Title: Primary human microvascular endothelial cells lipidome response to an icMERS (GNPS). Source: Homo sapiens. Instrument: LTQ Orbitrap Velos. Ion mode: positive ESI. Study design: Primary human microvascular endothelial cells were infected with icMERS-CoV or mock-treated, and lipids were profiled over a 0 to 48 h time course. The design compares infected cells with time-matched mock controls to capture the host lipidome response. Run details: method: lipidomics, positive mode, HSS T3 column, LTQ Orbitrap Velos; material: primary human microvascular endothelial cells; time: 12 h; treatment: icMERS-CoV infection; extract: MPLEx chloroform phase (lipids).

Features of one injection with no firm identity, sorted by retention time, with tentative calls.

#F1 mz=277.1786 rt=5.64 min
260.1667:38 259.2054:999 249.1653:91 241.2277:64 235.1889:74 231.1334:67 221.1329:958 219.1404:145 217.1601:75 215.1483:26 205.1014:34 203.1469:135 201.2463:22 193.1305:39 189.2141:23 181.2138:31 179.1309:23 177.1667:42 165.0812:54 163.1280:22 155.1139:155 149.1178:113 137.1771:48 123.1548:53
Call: Composition C17H25O3+; not identified further. This scan alone may not settle the call.

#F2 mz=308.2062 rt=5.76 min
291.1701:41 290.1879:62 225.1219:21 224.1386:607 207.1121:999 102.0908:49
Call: Unknown.

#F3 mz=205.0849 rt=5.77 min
205.0857:999[C12H13O3+ precursor] 187.1477:97 187.1112:295 187.0746:29 177.1269:754 177.0905:572[C11H13O2+ loss of CO] 177.0542:197[C10H9O3+ loss of C2H4] 163.1478:57 163.1114:283 163.0750:70[C10H11O2+ loss of C2H2O] 161.1321:38 161.0947:31[C11H13O+ loss of CO2] 159.1163:164 159.0800:194[C11H11O+ loss of CH2O2] 149.1321:89 149.0957:211[C10H13O+ loss of C2O2] 149.0592:372[C9H9O2+ loss of C3H4O] 147.1165:53 147.0801:41[C10H11O+ loss of C2H2O2] 145.1008:97 135.1165:106 135.0800:395[C9H11O+ loss of C3H2O2] 133.0647:32[C9H9O+ loss of C3H4O2] 131.0848:47[C10H11+ loss of C2H2O3] 131.0485:36[C9H7O+ loss of C3H6O2] 123.0800:43[C8H11O+ loss of C4H2O2] 121.1008:93[C9H13+ loss of C3O3] 121.0643:38[C8H9O+ loss of C4H4O2] 121.0278:46[C7H5O2+ loss of C5H8O] 119.0849:34[C9H11+ loss of C3H2O3] 109.1009:55 109.0642:28 107.0850:44[C8H11+ loss of C4H2O3] 107.0488:103[C7H7O+ loss of C5H6O2]
Call: Best ion formula, uncertain: C12H13O3+. (p = 0.71)

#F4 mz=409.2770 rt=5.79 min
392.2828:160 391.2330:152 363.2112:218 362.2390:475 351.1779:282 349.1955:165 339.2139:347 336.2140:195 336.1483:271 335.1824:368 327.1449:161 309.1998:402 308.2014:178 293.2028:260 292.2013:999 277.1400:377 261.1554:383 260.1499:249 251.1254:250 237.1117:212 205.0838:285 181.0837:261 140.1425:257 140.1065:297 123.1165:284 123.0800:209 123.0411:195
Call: Small ions: 140.1425 C9H18N+, 123.1165 C9H15+.

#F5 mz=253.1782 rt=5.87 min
253.1753:433 235.1676:183[C15H23O2+ loss of H2O] 221.1168:155 217.1580:148[C15H21O+ loss of 2 H2O] 195.0998:347 193.1581:195[C13H21O+ loss of C2H4O2] 193.1215:204[C12H17O2+ loss of C3H8O] 183.0985:189 177.1265:304[C12H17O+ loss of C3H8O2] 175.1469:145[C13H19+ loss of C2H6O3] 175.1114:168[C12H15O+ loss of C3H10O2] 164.0827:398[C10H12O2+•] 161.1321:162[C12H17+ loss of C3H8O3] 159.1162:172[C12H15+ loss of C3H10O3] 151.1110:207[C10H15O+ loss of C5H10O2] 151.0721:999 149.1320:347[C11H17+ loss of C4H8O3] 149.0955:210[C10H13O+ loss of C5H12O2] 149.0591:370 140.1063:281 137.0958:500[C9H13O+ loss of C6H12O2] 135.1167:167[C10H15+ loss of C5H10O3] 135.0798:283[C9H11O+ loss of C6H14O2] 133.1008:196[C10H13+ loss of C5H12O3] 125.0955:311[C8H13O+ loss of C7H12O2] 123.1163:246[C9H15+ loss of C6H10O3] 123.0800:320[C8H11O+ loss of C7H14O2] 121.1007:318[C9H13+ loss of C6H12O3] 119.0851:158[C9H11+ loss of C6H14O3] 113.0591:313[C6H9O2+ loss of C9H16O] 111.0800:164[C7H11O+ loss of C8H14O2] 109.1007:383[C8H13+ loss of C7H12O3] 109.0642:157[C7H9O+ loss of C8H16O2] 107.0850:244[C8H11+ loss of C7H14O3] 97.0641:141[C6H9O+ loss of C9H16O2] 95.0851:179[C7H11+ loss of C8H14O3]
Call: Ion C15H25O3+, likely [M+H]+ of C15H24O3; structure open. (p = 0.96)

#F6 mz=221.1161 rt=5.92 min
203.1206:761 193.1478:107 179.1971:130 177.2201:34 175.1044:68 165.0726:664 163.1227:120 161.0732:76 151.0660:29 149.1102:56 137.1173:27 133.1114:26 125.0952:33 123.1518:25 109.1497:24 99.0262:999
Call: Composition C13H17O3+; not identified further. This scan alone may not settle the call. Much of the strong signal is not assigned to this ion.

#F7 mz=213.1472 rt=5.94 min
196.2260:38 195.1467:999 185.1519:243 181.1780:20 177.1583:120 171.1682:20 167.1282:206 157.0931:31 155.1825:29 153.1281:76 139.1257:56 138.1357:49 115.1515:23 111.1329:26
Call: Composition C12H21O3+; not identified further. This scan alone may not settle the call. Much of the strong signal is not assigned to this ion.

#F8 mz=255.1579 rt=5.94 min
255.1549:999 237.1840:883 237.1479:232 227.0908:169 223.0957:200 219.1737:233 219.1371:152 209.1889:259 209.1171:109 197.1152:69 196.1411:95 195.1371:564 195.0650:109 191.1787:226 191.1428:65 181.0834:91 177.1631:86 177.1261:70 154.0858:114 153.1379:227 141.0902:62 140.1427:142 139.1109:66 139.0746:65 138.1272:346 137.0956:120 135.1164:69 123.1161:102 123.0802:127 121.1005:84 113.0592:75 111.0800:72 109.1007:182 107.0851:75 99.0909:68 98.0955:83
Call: Neutral losses: H2O to 237.1479, 2 H2O to 219.1371, C2H4O2 to 195.1371, C6H10O4 to 109.1007. Small ions: 153.1379 C9H17N2+, 138.1272 C9H16N+, 137.0956 C9H13O+, 135.1164 C10H15+, 123.1161 C9H15+, 123.0802 C8H11O+, 121.1005 C9H13+, 109.1007 C8H13+, 107.0851 C8H11+, 99.0909 C5H11N2+, 98.0955 C6H12N+.

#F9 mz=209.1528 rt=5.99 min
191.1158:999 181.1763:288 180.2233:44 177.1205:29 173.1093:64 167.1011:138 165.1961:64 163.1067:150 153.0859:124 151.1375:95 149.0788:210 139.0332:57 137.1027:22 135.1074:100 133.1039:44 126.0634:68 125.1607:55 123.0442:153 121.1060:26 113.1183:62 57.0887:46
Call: Composition C13H21O2+; not identified further. This scan alone may not settle the call. Much of the strong signal is not assigned to this ion.

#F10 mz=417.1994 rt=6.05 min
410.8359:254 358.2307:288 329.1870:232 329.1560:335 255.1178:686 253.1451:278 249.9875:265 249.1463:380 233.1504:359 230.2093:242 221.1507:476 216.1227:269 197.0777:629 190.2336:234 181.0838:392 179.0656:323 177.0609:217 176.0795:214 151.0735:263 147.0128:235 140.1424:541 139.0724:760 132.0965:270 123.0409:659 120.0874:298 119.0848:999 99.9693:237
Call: Small ions: 140.1424 C9H18N+, 119.0848 C9H11+.

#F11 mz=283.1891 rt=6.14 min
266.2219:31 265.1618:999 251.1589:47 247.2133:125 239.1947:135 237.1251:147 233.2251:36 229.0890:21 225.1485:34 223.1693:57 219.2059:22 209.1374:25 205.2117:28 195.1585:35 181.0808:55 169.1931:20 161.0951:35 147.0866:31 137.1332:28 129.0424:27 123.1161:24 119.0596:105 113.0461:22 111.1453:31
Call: Best ion formula, uncertain: C16H27O4+. This scan alone may not settle the call. Much of the strong signal is not assigned to this ion.

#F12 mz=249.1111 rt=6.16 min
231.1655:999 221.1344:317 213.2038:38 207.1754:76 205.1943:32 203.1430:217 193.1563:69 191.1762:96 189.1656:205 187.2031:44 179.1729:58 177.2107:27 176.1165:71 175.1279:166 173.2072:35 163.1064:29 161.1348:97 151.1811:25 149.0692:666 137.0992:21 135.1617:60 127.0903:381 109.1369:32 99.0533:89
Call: Composition C14H17O4+; not identified further. This scan alone may not settle the call. Much of the strong signal is not assigned to this ion.

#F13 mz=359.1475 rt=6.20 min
303.1885:213 302.1853:356 105.0330:81[C7H5O+] 91.0536:999[C7H7+]
Call: Ion C20H23O6+, likely [M+H]+ of C20H22O6; structure open. This scan alone may not settle the call. (p = 0.72)

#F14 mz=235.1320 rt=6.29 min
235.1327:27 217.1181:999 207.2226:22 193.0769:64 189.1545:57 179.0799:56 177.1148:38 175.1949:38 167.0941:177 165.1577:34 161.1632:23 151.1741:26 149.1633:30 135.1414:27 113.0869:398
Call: Composition C14H19O3+; not identified further. This scan alone may not settle the call.

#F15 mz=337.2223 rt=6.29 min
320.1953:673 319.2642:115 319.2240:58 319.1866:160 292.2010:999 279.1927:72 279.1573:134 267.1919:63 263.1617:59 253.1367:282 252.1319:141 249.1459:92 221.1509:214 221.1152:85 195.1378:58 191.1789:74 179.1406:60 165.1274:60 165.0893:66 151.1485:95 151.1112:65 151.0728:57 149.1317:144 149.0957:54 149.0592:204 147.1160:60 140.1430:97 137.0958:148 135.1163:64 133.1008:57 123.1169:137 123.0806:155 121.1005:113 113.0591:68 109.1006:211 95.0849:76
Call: Formula candidates: C17H29N4O3+ (85% of fragment height). If right, neutral C17H28N4O3, [M+H]+. Assuming C17H29N4O3+: peaks explained: 320.1953 C17H26N3O3+, 292.2010 C16H26N3O2+, 195.1378 C12H19O2+, 191.1789 C14H23+, 165.1274 C11H17O+, 151.1485 C11H19+, 151.1112 C10H15O+, 149.1317 C11H17+, 149.0957 C10H13O+, 149.0592 C9H9O2+, 147.1160 C11H15+, 140.1430 C9H18N+, 137.0958 C9H13O+, 135.1163 C10H15+, 133.1008 C10H13+, 123.1169 C9H15+, 123.0806 C8H11O+, 121.1005 C9H13+, 113.0591 C6H9O2+, 109.1006 C8H13+, 95.0849 C7H11+. Neutral losses: NH3 to 320.1953, CH3NO to 292.2010.
